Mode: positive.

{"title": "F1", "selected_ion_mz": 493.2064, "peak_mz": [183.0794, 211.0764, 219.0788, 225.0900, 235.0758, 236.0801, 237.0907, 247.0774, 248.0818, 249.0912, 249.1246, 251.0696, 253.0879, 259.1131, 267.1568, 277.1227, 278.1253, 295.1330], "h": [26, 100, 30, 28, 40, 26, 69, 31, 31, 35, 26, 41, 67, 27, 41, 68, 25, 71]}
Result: Ion formula probably C25H33O10+. RT = 3.2 min

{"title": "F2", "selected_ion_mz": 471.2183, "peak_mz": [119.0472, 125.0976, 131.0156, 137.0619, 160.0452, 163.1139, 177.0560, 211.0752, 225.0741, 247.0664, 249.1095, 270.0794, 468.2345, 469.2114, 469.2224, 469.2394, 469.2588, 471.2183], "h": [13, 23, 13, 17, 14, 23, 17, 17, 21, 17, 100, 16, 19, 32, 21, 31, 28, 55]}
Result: No formula scored well. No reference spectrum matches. RT = 3.9 min

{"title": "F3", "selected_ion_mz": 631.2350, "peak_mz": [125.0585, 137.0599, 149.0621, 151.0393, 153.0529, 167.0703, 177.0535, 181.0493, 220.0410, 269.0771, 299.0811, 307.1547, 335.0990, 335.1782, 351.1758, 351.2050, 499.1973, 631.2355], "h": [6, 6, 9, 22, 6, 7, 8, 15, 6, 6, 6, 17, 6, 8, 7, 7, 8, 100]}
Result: Ion formula probably C30H40NaO13+. RT = 3.5 min.
Annotated peaks: m/z 631.2355 precursor; m/z 499.1973 C27H31O9+; m/z 351.1758 C17H28NaO6+; m/z 335.0990 C13H19O10+; m/z 307.1547 C17H23O5+; m/z 269.0771 C14H14NaO4+; m/z 181.0493 C9H9O4+; m/z 177.0535 C10H9O3+; m/z 167.0703 C9H11O3+; m/z 153.0529 C6H10NaO3+; m/z 151.0393 C8H7O3+; m/z 137.0599 C8H9O2+

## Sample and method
Species named by the depositors: Homo sapiens
MS platform: maXis
Study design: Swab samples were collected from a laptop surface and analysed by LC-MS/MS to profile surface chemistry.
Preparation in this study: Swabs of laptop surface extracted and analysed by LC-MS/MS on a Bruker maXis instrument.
Material: laptop surface swab
Setting: laptop surface
Data set: laptop v3
Tags: Laptop
